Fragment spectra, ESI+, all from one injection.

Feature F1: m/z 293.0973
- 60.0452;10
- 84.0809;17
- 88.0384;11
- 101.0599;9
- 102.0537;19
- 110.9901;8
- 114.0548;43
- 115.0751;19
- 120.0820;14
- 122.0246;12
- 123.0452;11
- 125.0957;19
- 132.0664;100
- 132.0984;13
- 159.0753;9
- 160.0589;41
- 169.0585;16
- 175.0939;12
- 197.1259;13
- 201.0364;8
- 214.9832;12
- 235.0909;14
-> Tentative composition C10H17N2O8+.

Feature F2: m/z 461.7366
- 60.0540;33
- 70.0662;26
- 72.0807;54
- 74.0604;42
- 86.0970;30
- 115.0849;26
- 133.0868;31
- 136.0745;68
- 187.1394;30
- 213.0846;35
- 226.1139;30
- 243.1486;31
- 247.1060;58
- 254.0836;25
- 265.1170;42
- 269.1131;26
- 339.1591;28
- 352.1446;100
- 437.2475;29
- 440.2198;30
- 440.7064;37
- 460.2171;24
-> Low-mass fragments fit 72.0807 C4H10N+.

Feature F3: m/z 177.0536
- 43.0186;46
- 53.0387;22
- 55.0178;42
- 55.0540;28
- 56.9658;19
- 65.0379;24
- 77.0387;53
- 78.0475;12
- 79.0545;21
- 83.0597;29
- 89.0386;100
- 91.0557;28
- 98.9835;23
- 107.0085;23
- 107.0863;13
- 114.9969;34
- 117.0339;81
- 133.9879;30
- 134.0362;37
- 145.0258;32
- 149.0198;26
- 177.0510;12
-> Low-mass fragments fit 89.0386 C7H5+, 79.0545 C6H7+, 77.0387 C6H5+, 55.0540 C4H7+, 55.0178 C3H3O+, 53.0387 C4H5+.

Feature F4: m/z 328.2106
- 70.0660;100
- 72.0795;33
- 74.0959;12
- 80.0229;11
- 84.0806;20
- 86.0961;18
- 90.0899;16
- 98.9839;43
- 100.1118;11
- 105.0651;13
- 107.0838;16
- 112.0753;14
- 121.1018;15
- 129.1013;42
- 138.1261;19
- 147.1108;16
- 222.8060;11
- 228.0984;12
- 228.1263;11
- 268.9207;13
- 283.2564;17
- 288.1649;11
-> Low-mass fragments fit 112.0753 C6H10NO+, 100.1118 C6H14N+, 86.0961 C5H12N+, 84.0806 C5H10N+, 74.0959 C4H12N+.

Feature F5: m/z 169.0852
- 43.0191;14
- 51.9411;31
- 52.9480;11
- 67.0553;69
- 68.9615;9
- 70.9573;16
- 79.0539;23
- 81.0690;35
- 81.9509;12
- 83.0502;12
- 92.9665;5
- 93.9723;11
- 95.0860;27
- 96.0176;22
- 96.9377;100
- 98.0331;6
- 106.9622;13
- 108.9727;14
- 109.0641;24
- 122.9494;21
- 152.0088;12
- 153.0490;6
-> Losses from the precursor: C2H4O2 to 109.0641. Low-mass fragments fit 79.0539 C6H7+.

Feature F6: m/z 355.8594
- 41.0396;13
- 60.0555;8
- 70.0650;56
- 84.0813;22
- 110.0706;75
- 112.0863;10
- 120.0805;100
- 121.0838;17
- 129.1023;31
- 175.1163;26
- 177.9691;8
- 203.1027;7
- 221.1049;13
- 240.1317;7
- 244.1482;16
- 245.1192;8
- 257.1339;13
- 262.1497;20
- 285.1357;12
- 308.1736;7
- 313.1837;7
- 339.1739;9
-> Low-mass fragments fit 129.1023 C6H13N2O+, 120.0805 C8H10N+, 112.0863 C5H10N3+, 70.0650 C4H8N+.

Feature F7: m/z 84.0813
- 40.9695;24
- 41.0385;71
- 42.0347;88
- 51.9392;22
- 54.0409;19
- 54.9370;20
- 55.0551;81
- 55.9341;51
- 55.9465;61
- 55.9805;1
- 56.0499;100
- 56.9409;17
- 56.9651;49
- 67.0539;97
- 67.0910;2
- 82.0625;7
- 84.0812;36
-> Losses from the precursor: NH3 to 67.0539, C2H4 to 56.0499, C3H6 to 42.0347. Low-mass fragments fit 67.0539 C5H7+, 41.0385 C3H5+.

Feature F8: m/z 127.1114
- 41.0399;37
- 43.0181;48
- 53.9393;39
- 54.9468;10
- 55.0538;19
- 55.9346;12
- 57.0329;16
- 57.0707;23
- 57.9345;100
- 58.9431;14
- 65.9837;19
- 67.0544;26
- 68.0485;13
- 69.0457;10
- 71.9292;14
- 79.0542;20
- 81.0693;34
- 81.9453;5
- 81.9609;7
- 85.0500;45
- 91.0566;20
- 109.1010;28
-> Tentative composition C8H15O+. Much of the strong signal is not assigned to this ion.

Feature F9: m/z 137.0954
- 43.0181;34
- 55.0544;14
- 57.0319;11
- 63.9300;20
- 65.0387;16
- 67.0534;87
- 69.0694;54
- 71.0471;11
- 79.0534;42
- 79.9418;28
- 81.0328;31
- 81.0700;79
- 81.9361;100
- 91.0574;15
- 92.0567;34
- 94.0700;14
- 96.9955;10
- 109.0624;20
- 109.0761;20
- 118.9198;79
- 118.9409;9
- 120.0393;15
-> Losses from the precursor: C4H8 to 81.0328. Low-mass fragments fit 109.0761 C6H9N2+, 81.0700 C6H9+, 69.0694 C5H9+, 65.0387 C5H5+, 55.0544 C4H7+, 43.0181 C2H3O+.

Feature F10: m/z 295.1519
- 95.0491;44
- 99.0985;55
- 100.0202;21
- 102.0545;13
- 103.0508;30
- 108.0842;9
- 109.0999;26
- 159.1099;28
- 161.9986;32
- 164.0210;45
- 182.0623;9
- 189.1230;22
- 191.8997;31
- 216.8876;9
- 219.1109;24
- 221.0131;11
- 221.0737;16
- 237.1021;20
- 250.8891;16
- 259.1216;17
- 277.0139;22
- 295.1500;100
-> Low-mass fragments fit 102.0545 C4H8NO2+, 95.0491 C6H7O+.

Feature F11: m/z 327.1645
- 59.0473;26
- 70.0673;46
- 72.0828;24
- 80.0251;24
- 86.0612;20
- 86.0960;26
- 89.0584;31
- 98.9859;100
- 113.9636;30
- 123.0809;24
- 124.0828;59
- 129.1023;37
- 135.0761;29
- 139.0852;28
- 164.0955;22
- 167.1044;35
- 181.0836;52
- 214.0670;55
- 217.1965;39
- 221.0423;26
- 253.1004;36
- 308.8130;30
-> Low-mass fragments fit 129.1023 C6H13N2O+, 86.0960 C5H12N+.

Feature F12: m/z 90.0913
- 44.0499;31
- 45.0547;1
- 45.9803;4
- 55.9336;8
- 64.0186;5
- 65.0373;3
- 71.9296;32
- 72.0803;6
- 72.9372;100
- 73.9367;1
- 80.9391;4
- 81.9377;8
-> Ion formula C4H12NO+; adduct and structure open. Much of the strong signal is not assigned to this ion.

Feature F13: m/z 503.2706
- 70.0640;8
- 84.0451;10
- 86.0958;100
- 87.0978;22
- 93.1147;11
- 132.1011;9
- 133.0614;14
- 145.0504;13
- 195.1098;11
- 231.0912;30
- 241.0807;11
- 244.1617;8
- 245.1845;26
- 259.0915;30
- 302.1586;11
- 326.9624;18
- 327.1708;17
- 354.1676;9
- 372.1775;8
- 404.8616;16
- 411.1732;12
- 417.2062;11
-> Tentative composition C22H39N4O9+.
Assigned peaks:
  m/z 84.0451 C4H6NO+
  m/z 86.0958 C5H12N+
  m/z 132.1011 C6H14NO2+
  m/z 133.0614 C4H9N2O3+
  m/z 145.0504 C7H5N4+
  m/z 231.0912 C16H11N2+
  m/z 241.0807 C10H13N2O5+
  m/z 259.0915 C10H15N2O6+
  m/z 302.1586 C14H24NO6+
  m/z 327.1708 C19H23N2O3+
Ranked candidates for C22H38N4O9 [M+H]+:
  CC(C)CC(N)C(=O)NC(CCC(=O)O)C(=O)NC(CCC(=O)O)C(=O)NC(CC(C)C)C(=O)O 0.18
  none of these 0.82

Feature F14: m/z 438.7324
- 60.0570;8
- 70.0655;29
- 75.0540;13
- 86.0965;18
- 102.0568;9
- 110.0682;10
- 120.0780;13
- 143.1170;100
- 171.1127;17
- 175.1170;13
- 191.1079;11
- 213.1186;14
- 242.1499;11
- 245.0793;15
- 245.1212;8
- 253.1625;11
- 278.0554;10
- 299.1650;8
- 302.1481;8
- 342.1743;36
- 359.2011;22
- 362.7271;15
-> Low-mass fragments fit 171.1127 C8H15N2O2+, 86.0965 C5H12N+, 70.0655 C4H8N+.

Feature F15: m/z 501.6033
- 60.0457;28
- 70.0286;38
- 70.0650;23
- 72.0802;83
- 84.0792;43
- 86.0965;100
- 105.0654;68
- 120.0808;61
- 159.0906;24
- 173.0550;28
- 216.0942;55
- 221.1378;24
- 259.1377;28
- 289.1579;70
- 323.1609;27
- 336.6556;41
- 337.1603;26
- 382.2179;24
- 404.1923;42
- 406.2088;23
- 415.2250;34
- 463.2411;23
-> Low-mass fragments fit 173.0550 C6H9N2O4+, 120.0808 C8H10N+, 105.0654 C3H9N2O2+, 86.0965 C5H12N+, 72.0802 C4H10N+, 70.0650 C4H8N+, 70.0286 C3H4NO+.

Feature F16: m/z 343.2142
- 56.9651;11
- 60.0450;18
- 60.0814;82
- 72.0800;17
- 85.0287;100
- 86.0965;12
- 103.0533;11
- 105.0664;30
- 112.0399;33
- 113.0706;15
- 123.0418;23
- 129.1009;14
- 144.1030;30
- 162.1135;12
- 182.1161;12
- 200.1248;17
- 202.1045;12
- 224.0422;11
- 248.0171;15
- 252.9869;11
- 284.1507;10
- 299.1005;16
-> Low-mass fragments fit 113.0706 C5H9N2O+, 86.0965 C5H12N+, 85.0287 C4H5O2+.

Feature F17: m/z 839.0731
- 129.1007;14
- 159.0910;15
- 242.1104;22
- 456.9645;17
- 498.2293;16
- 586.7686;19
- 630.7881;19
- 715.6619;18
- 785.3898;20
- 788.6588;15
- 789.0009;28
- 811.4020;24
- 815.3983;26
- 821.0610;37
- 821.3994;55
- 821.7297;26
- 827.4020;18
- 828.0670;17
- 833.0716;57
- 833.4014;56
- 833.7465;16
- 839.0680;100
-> Losses from the precursor: H2O to 821.0610. Low-mass fragments fit 159.0910 C10H11N2+.

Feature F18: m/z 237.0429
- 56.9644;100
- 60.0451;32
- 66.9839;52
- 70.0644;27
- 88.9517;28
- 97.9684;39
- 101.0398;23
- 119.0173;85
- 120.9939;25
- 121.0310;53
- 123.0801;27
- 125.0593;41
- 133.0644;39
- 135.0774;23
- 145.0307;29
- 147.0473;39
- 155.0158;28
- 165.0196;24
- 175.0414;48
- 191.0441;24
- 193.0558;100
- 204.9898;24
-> Low-mass fragments fit 125.0593 C7H9O2+.

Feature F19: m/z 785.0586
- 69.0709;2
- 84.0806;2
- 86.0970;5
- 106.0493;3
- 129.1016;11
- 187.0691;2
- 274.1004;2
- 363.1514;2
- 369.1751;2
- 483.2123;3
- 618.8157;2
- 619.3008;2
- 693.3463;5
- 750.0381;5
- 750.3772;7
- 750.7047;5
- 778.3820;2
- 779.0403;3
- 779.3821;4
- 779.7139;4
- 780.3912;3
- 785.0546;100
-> Low-mass fragments fit 129.1016 C6H13N2O+, 106.0493 C3H8NO3+, 84.0806 C5H10N+.

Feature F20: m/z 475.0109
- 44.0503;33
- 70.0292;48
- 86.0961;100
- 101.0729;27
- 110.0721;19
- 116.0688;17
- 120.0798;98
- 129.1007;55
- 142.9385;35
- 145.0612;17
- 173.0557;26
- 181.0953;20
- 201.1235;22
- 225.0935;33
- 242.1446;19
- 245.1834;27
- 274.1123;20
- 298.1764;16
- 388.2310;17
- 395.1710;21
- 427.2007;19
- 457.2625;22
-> Low-mass fragments fit 173.0557 C6H9N2O4+, 86.0961 C5H12N+.

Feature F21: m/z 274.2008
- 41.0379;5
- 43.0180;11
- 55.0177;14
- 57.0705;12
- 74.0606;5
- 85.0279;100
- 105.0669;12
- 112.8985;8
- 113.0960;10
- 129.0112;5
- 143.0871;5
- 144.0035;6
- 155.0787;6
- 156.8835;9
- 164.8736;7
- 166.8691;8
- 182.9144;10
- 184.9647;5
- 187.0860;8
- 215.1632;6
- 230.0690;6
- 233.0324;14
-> Tentative composition C14H28NO4+.
Assigned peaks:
  m/z 41.0379 C3H5+
  m/z 43.0180 C2H3O+
  m/z 55.0177 C3H3O+
  m/z 57.0705 C4H9+
  m/z 74.0606 C3H8NO+
  m/z 85.0279 C4H5O2+
  m/z 113.0960 C7H13O+
  m/z 215.1632 C12H23O3+

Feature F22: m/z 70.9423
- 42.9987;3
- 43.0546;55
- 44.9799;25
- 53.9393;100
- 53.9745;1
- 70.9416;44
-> Likely inorganic or metal-containing ion.

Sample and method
Sample origin: Homo sapiens
MS platform: 6545 Q-TOF LC/MS
Title: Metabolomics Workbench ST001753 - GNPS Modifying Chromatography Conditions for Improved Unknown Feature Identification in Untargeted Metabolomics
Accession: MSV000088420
